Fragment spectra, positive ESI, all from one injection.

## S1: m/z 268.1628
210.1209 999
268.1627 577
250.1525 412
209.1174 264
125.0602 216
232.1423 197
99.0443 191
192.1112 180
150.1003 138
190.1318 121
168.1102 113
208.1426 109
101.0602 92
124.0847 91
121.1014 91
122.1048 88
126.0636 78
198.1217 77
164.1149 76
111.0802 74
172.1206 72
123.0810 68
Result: Ion formula C15H23O4+; adduct and structure open. The selected precursor is its M+1 isotope peak. Retention time: 2.9 min.

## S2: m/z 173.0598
109.1012 999
145.0648 878 C10H9O+
117.0699 841 C9H9+
115.0544 725 C9H7+
131.0859 363
145.1016 184
67.0545 154
155.0604 151
173.0599 141 precursor
91.0543 137 C7H7+
81.0704 118
97.0649 109
95.0859 98
127.0388 89
113.0600 83
119.0860 82
155.1069 79
137.0589 75
161.0594 74
109.0650 69
83.1183 65
103.0547 63 C8H7+
Result: Ion formula C11H9O2+; adduct and structure open. (p = 1.00). Retention time: 2.9 min.

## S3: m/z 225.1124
207.1380 999
189.0911 881 C12H13O2+
99.0441 483 C5H7O2+
161.0964 475 C11H13O+
95.0493 447 C6H7O+
179.1071 440 C11H15O2+
207.1023 429 C12H15O3+
107.0492 358 C7H7O+
171.0807 300 C12H11O+
225.1126 292 precursor
133.1012 262 C10H13+
123.0802 260 C8H11O+
137.0963 249 C9H13O+
149.0962 241 C10H13O+
119.0857 232 C9H11+
109.0649 220 C7H9O+
97.0648 199 C6H9O+
147.1171 196 C11H15+
81.0701 194 C6H9+
189.1268 190
107.0856 181 C8H11+
139.0754 177 C8H11O2+
Result: Ion formula C12H17O4+; adduct and structure open. (p = 1.00). Retention time: 3.0 min.

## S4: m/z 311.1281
237.0912 999 C16H13O2+
211.0755 364 C14H11O2+
209.1167 231
275.1054 147
293.1155 136
225.0912 127 C15H13O2+
125.0598 123 C7H9O2+
311.1276 118 precursor
219.0809 108 C16H11O+
109.1011 103 C8H13+
121.0287 99 C7H5O2+
93.0701 95 C7H9+
249.0914 92 C17H13O2+
241.0859 88 C15H13O3+
99.0442 88 C5H7O2+
109.0648 85 C7H9O+
123.0807 84 C8H11O+
275.1643 82
107.0855 81 C8H11+
199.0755 78 C13H11O2+
125.0963 77 C8H13O+
135.0803 73 C9H11O+
Result: Ion formula C19H19O4+; adduct and structure open. This scan alone may not settle the call. (p = 0.97). Retention time: 3.0 min.

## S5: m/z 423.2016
167.0706 999 C9H11O3+
193.0862 189 C11H13O3+
163.0756 151 C10H11O2+
161.0599 87 C10H9O2+
131.0492 65 C9H7O+
181.0863 52 C10H13O3+
107.0494 50 C7H7O+
133.0650 44 C9H9O+
151.0755 41 C9H11O2+
137.0598 35
233.1175 33
179.0702 27
201.0920 25
423.1959 24
187.0750 24
145.0647 22
323.1279 22
105.0700 21
177.0913 21
173.0600 19
173.0963 19
175.0758 18
Result: [M+H]+ of C22H30O8; best candidate, uncertain: 5,5'-Dimethoxysecoisolariciresinol, COc1cc(CC(CO)C(CO)Cc2cc(OC)c(O)c(OC)c2)cc(OC)c1O. Class: Dibenzylbutane lignans. (p = 0.56). Retention time: 2.9 min.
Structure candidates for C22H30O8 [M+H]+, most likely first: 5,5'-Dimethoxysecoisolariciresinol, COc1cc(CC(CO)C(CO)Cc2cc(OC)c(O)c(OC)c2)cc(OC)c1O (0.56); COc1cc(CC(O)C(O)CC(O)CCc2cc(OC)c(O)c(OC)c2)ccc1O (0.04); none of these (0.40)

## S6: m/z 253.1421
253.1414 999 precursor
217.1227 179
121.0650 147 C8H9O+
235.1328 114
109.0650 82 C7H9O+
189.1275 67
199.1116 61
147.1172 60 C11H15+
207.1002 60 C10H16NaO3+
99.0443 57 C5H7O2+
175.1120 52 C12H15O+
93.0700 51 C7H9+
81.0701 49 C6H9+
97.0649 41 C6H9O+
127.0754 38 C7H11O2+
209.1174 36
135.0806 35 C9H11O+
123.0443 35 C7H7O2+
193.1221 34 C12H17O2+
119.0857 34 C9H11+
171.1173 33
125.0598 33 C7H9O2+
Result: Ion formula probably C12H22NaO4+. This spectrum alone may not be enough to confirm it. (p = 0.52). Retention time: 2.8 min.

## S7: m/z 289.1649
133.1012 999 C10H13+
151.1119 510 C10H15O+
289.1648 363 precursor
161.0959 309 C11H13O+
179.1074 275 C11H15O2+
91.0544 272 C7H7+
215.1283 269 C11H19O4+
109.1012 250 C8H13+
83.0858 219 C6H11+
111.0806 175 C7H11O+
67.0548 175 C5H7+
107.0859 140 C8H11+
105.0701 140 C8H9+
129.0918 125 C7H13O2+
81.0703 113 C6H9+
173.1170 111 C9H17O3+
78.0559 107
197.1166 106 C11H17O3+
169.1231 91 C10H17O2+
95.0494 86 C6H7O+
143.0854 83 C11H11+
93.0701 82 C7H9+
Result: Tentatively the lipid MG 11:2;O2 (C14H24O6, [M+H]+). (p = 0.55). Retention time: 2.8 min.

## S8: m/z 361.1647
181.0497 999 C9H9O4+
181.0856 207 C10H13O3+
167.0704 143 C9H11O3+
189.0909 141 C12H13O2+
161.0605 67 C10H9O2+
151.0764 66 C9H11O2+
163.0762 58 C10H11O2+
285.1134 56 C17H17O4+
207.0656 54 C11H11O4+
137.0605 52 C8H9O2+
123.0444 47 C7H7O2+
155.0706 45 C8H11O3+
153.0548 41 C8H9O3+
140.0475 37
199.0611 36
257.1188 34
107.0496 32
129.0701 31
207.1030 30
343.1551 29
121.0653 28
315.1225 28
Result: Ion C20H25O6+, likely [M+H]+ of C20H24O6; structure open. (p = 0.74). Retention time: 2.8 min.

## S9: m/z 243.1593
71.0495 999 C4H7O+
183.1383 963 C11H19O2+
99.0807 921 C6H11O+
73.0651 844 C4H9O+
97.0650 785 C6H9O+
93.0700 570 C7H9+
165.1277 480 C11H17O+
81.0702 414 C6H9+
137.1327 364 C10H17+
95.0857 324 C7H11+
105.0700 282 C8H9+
147.1167 273 C11H15+
85.0650 256 C5H9O+
111.0803 228 C7H11O+
107.0857 210 C8H11+
207.1390 169 C13H19O2+
99.0441 166 C5H7O2+
121.1011 161 C9H13+
67.0548 160 C5H7+
109.1013 160 C8H13+
133.1013 155 C10H13+
123.0803 153 C8H11O+
Result: Ion C13H23O4+, likely [M+H]+ of C13H22O4; structure open. (p = 0.90). Retention time: 3.0 min.

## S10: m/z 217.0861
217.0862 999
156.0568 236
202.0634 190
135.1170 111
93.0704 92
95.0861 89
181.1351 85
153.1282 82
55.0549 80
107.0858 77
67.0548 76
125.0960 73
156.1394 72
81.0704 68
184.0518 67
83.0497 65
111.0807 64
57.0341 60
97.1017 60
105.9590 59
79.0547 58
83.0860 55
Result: Ion formula C13H13O3+; adduct and structure open. Retention time: 2.9 min.

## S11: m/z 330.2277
155.1068 999 C9H15O2+
267.1592 614 C15H23O4+
209.1178 352
249.1481 293 C15H21O3+
95.0856 270 C7H11+
159.0766 216
137.0963 181 C9H13O+
295.1633 173
119.0854 160 C9H11+
99.0442 150 C5H7O2+
313.1761 125
330.2271 111 precursor
167.1072 106 C10H15O2+
109.1013 102 C8H13+
315.0873 93
113.0711 80
127.0756 77 C7H11O2+
231.1387 76 C15H19O2+
70.0658 63
189.1273 61
295.1930 58
123.0808 56 C8H11O+
Result: Ion C17H32NO5+, likely [M+NH4]+ of C17H28O5; structure open. (p = 0.85). Retention time: 3.0 min.
Structure candidates for C17H28O5 [M+NH4]+, most likely first: Arteether, CCOC1OC2OC3(C)CCC4C(C)CCC(C1C)C24OO3 (0.15); none of these (0.85)

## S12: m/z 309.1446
309.1438 999 precursor
99.0442 317 C5H7O2+
139.0501 252 C6H7N2O2+
71.0859 249 C5H11+
205.1230 178 C13H17O2+
59.0497 177 C3H7O+
125.0965 174 C8H13O+
109.0648 169 C7H9O+
291.1959 148
223.1332 148 C13H19O3+
99.0806 132 C6H11O+
117.0549 131 C5H9O3+
291.1327 125
123.0806 125 C8H11O+
71.0495 124 C4H7O+
85.0650 124 C5H9O+
149.0963 118 C10H13O+
107.0857 113 C8H11+
93.0699 112 C7H9+
135.0807 109 C9H11O+
95.0857 105 C7H11+
145.1017 102 C11H13+
Result: Ion C15H21N2O5+, likely [M+H]+ of C15H20N2O5; structure open. This scan alone may not settle the call. (p = 0.89). Retention time: 2.9 min.

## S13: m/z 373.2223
135.1170 999 C10H15+
193.1592 670 C13H21O+
109.1014 630 C8H13+
175.1485 561 C13H19+
211.1697 419 C13H23O2+
119.0859 387 C9H11+
133.1014 245 C10H13+
95.0856 184 C7H11+
137.0963 133 C9H13O+
121.1013 116 C9H13+
123.0806 105 C8H11O+
109.0649 88 C7H9O+
107.0858 86 C8H11+
83.0495 86 C5H7O+
151.1486 78 C11H19+
81.0702 77 C6H9+
85.0285 72 C4H5O2+
123.1173 68 C9H15+
149.1323 56 C11H17+
151.1115 56 C10H15O+
99.0443 43 C5H7O2+
209.8740 42
Result: Ion C19H33O7+, likely [M+H]+ of C19H32O7; structure open. (p = 0.97). Retention time: 2.8 min.
Structure candidates for C19H32O7 [M+H]+, most likely first: CC1=CC(=O)CC(C)(C)C1CCC(C)OC1OC(CO)C(O)C(O)C1O (0.12); none of these (0.88)

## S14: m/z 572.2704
167.0705 999 C9H11O3+
193.0862 280 C11H13O3+
163.0758 199 C10H11O2+
405.1910 170 C22H29O7+
181.0865 91 C10H13O3+
355.1535 77
387.1808 63
181.0496 61 C9H9O4+
161.0600 61 C10H9O2+
237.1126 46 C13H17O4+
233.1168 38
131.0493 36
179.0703 36
107.0495 32
133.0653 31
187.0752 30
151.0761 28
537.3893 27
177.0910 26
352.3167 24
85.0534 21
Result: [M+NH4]+ of C27H38O12; a weak lead is Ssioriside, COc1cc(CC(CO)C(COC2OCC(O)C(O)C2O)Cc2cc(OC)c(O)c(OC)c2)cc(OC)c1O or something close to it. (p = 0.69). Retention time: 2.9 min.
Structure candidates for C27H38O12 [M+NH4]+, most likely first: Ssioriside, COc1cc(CC(CO)C(COC2OCC(O)C(O)C2O)Cc2cc(OC)c(O)c(OC)c2)cc(OC)c1O (0.69); none of these (0.31)

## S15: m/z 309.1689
309.1671 999 precursor
99.0441 171 C5H7O2+
125.0961 136 C8H13O+
109.0648 129 C7H9O+
85.0650 124 C5H9O+
149.0962 115 C10H13O+
95.0856 109 C7H11+
123.0807 109 C8H11O+
111.0805 101 C7H11O+
107.0858 98 C8H11+
135.0809 98 C9H11O+
81.0702 95 C6H9+
153.0911 87 C9H13O2+
121.1013 86 C9H13+
133.1009 85 C10H13+
127.0757 83 C7H11O2+
93.0702 81 C7H9+
163.1125 79 C11H15O+
95.0493 78 C6H7O+
181.1211 76 C9H18NaO2+
131.0862 74 C10H11+
97.0647 73 C6H9O+
Result: Ion formula probably C15H26NaO5+. (p = 0.64). Retention time: 2.8 min.

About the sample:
Source: Homo sapiens
Instrument: Q Exactive
Study design: Skin swabs from palms, back of hand and forehead were compared between people working in a pharmacy and people in a controlled environment. The study looks at possible drug contamination on skin.
Run details: material: skin swab
Data set: Pharm vs Control Skin study
